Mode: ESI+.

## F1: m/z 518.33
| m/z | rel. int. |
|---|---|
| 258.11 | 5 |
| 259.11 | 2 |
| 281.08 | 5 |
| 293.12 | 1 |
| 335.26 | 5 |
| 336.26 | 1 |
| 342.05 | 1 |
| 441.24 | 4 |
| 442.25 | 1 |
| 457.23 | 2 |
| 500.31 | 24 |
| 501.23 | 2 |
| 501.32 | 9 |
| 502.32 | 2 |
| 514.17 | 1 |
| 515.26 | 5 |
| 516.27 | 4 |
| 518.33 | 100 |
A weak lead: LPC 18:3, C26H48NO7P, [M+H]+. Estimated probability 0.67. Eluted at 367 s.

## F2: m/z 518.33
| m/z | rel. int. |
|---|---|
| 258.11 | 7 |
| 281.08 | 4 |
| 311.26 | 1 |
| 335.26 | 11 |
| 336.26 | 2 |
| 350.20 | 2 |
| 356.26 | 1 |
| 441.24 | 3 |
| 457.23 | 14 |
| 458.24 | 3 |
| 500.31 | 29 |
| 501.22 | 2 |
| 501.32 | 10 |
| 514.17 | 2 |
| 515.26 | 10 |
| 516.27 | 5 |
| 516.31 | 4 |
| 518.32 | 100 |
A weak lead: LPC 18:3, C26H48NO7P, [M+H]+. Eluted at 369 s.

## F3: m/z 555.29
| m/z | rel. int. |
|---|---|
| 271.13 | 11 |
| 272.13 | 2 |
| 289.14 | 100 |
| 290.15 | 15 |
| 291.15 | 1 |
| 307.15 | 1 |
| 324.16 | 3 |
Ion formula probably C30H44NaO8+. Estimated probability 0.67. Eluted at 306 s.

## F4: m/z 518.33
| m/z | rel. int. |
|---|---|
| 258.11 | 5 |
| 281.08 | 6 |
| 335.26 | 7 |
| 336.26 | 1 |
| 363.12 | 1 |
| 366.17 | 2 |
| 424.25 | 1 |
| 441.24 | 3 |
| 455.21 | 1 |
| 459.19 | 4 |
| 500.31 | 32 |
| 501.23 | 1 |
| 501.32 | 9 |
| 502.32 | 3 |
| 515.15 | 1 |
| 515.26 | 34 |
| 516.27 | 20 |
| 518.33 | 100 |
Ion formula probably C26H49NO7P+. This ion alone may not settle the call. Eluted at 361 s.

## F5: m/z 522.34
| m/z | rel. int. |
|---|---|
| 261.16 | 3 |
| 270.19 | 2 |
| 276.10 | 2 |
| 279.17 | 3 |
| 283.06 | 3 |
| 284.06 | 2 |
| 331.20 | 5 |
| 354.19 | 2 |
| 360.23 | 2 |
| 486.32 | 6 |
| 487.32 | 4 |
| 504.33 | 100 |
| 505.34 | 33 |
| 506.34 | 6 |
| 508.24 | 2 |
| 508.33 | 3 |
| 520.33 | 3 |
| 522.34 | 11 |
Ion formula probably C29H48NO7+. Estimated probability 0.58. Eluted at 255 s.

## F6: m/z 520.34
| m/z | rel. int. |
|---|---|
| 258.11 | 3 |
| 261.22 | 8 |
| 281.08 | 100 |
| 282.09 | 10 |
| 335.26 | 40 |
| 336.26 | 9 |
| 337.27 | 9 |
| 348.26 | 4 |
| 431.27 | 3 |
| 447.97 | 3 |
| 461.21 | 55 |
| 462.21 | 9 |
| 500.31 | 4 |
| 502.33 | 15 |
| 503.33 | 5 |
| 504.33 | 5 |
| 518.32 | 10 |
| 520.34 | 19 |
Ion formula probably C26H51NO7P+. This scan alone may not settle the call. Eluted at 382 s.

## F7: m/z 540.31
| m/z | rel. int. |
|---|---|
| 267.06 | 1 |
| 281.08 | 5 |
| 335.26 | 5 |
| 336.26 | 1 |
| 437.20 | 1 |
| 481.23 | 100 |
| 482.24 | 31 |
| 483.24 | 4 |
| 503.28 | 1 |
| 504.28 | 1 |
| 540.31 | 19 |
C26H48NNaO7P+; most likely C26H48NO7P as [M+Na]+. No structure assigned. Class: Glycerophospholipids. This scan alone may not settle the call. Estimated probability 0.72. Eluted at 366 s.

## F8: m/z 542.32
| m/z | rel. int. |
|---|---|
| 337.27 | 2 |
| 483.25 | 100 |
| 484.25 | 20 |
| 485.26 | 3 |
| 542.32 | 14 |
C26H50NNaO7P+; most likely C26H50NO7P as [M+Na]+. No structure assigned. Class: Glycerophospholipids. Estimated probability 0.93. Eluted at 390 s.

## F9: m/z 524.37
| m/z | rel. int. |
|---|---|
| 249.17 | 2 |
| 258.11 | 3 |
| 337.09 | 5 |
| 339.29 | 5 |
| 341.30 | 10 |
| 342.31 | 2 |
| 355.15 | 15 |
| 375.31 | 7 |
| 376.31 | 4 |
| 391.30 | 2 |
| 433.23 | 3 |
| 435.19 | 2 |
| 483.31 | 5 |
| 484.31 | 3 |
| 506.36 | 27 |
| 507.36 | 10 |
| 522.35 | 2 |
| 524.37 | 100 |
Ion formula probably C26H55NO7P+. Eluted at 473 s.

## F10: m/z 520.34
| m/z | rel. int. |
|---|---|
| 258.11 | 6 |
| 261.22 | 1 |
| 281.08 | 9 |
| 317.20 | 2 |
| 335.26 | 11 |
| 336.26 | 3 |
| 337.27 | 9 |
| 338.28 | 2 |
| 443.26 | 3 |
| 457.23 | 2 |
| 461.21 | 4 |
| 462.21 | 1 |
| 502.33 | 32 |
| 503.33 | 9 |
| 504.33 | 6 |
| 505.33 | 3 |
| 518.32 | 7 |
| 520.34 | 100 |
Ion formula probably C26H51NO7P+. Estimated probability 0.71. Eluted at 386 s.

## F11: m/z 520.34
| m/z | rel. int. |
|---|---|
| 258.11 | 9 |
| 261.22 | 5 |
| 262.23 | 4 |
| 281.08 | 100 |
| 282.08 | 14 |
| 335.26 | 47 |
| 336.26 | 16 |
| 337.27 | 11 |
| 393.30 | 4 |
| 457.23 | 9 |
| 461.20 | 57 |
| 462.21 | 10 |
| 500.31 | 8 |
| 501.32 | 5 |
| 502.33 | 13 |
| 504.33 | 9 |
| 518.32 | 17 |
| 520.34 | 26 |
Ion formula probably C26H51NO7P+. This scan alone may not settle the call. Eluted at 384 s.

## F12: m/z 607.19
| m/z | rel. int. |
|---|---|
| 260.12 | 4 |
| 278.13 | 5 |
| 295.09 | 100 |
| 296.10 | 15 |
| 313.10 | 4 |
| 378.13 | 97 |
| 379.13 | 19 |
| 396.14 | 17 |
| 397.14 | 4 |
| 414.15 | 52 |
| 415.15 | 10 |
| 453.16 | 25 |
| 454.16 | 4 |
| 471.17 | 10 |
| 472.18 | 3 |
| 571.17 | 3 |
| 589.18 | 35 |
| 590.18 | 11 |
Tentatively Bacillibactin C, CC(O)C(NC(=O)CNC(=O)c1cccc(O)c1O)C(=O)OC(C)C(NC(=O)CNC(=O)c1cccc(O)c1O)C(=O)O or a related isomer (C26H30N4O13, [M+H]+). Class: Peptidomimetics. Estimated probability 0.66. Eluted at 152 s.
Candidates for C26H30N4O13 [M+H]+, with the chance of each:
- 66% Bacillibactin C, CC(O)C(NC(=O)CNC(=O)c1cccc(O)c1O)C(=O)OC(C)C(NC(=O)CNC(=O)c1cccc(O)c1O)C(=O)O
- 34% not listed

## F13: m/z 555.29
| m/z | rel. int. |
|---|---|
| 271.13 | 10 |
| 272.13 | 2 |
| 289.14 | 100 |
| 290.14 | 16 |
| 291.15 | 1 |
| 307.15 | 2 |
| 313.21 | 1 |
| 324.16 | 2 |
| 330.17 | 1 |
Ion formula probably C30H44NaO8+. Estimated probability 0.67. Eluted at 310 s.

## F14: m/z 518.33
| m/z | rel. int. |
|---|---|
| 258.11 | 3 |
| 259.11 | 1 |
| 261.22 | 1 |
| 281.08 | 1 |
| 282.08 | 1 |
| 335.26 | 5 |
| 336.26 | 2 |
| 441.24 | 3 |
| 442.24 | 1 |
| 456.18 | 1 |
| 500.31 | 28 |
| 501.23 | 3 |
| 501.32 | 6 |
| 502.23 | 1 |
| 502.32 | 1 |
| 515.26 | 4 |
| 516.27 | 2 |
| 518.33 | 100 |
A weak lead: LPC 18:3, C26H48NO7P, [M+H]+. Estimated probability 0.68. Eluted at 365 s.

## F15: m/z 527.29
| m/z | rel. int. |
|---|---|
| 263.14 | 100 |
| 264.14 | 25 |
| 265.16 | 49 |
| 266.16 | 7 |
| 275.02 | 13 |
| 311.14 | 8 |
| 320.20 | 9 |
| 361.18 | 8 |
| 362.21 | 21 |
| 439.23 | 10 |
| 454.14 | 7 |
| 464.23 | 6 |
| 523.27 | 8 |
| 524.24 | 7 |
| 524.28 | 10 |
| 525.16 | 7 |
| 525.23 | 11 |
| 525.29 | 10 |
C28H39N4O6+; most likely C28H38N4O6 as [M+H]+. No structure assigned. This scan alone may not settle the call. Estimated probability 0.87. Eluted at 211 s.
Candidates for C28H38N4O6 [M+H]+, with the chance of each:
- 30% Bilaid C, CC(C)C(NC(=O)C(N)Cc1ccc(O)cc1)C(=O)NC(C(=O)NC(Cc1ccccc1)C(=O)O)C(C)C
- 70% not listed

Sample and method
Species: Fungus (unidentified, possibly Aspergillus)
This injection: setting: brine lake
